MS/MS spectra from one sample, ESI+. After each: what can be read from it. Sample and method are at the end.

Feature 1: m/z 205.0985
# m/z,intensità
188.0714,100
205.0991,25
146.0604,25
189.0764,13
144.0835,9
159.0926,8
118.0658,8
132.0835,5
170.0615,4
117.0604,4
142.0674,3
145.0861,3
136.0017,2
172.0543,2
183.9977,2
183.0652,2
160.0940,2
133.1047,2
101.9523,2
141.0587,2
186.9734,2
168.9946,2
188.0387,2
Best ion formula, uncertain: C11H13N2O2+. A better scan would help confirm this. Observed at 2.0 min.
Peak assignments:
- 205.0991 = C11H13N2O2+ (precursor)
- 188.0714 = C11H10NO2+
- 146.0604 = C9H8NO+
- 118.0658 = C8H8N+
Ranked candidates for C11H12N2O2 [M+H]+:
- Tryptophan, NC(Cc1c[nH]c2ccccc12)C(=O)O, p=0.42
- not listed, p=0.58

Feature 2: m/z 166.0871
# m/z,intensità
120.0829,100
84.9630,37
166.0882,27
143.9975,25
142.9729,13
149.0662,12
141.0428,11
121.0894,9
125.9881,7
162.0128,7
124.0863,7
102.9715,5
Ion formula C9H12NO2+; adduct and structure open. A better scan would help confirm this. Observed at 0.9 min.

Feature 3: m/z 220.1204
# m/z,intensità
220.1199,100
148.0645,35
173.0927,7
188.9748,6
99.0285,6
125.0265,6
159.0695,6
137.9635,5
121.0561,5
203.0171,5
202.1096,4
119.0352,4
Ion formula C10H14N5O+; adduct and structure open. A better scan would help confirm this. Observed at 0.5 min.

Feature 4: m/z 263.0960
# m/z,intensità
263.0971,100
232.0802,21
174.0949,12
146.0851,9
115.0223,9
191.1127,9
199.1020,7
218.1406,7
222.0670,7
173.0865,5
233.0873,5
Ion formula C12H15N4OS+; adduct and structure open. Observed at 1.9 min.

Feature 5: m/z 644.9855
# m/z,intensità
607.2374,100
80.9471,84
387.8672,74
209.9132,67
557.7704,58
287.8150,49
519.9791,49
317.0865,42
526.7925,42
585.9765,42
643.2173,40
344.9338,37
Reads as inorganic or metal-containing ion. Observed at 1.5 min.

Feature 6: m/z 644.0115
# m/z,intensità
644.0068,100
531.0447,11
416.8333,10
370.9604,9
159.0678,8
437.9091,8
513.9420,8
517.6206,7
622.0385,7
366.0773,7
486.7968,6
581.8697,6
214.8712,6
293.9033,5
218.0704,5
Reads as inorganic or metal-containing ion. Observed at 1.8 min.

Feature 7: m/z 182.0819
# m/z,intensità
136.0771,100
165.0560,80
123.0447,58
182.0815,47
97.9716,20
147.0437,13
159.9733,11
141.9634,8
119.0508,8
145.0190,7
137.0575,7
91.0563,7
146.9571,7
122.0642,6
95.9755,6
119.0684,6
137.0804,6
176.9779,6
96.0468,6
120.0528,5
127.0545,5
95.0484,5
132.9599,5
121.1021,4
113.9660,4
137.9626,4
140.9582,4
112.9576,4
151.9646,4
Ion formula C9H12NO3+; adduct and structure open. A better scan would help confirm this. Observed at 0.5 min.

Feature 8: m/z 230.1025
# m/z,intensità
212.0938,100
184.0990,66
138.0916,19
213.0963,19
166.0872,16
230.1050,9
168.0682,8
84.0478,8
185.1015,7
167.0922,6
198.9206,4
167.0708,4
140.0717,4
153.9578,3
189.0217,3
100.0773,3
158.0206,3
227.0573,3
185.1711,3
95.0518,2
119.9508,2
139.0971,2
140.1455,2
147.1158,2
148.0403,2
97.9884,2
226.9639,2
Best ion formula, uncertain: C10H16NO5+. A better scan would help confirm this. Observed at 2.0 min.

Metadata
Source: Homo sapiens
Instrument: maXis impact HD
Study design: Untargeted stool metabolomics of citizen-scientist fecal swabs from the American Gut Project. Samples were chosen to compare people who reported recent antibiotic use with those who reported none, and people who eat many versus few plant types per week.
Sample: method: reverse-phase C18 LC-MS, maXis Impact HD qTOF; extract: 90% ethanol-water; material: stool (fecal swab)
Project: American Gut Phase 1 - Metabolomics
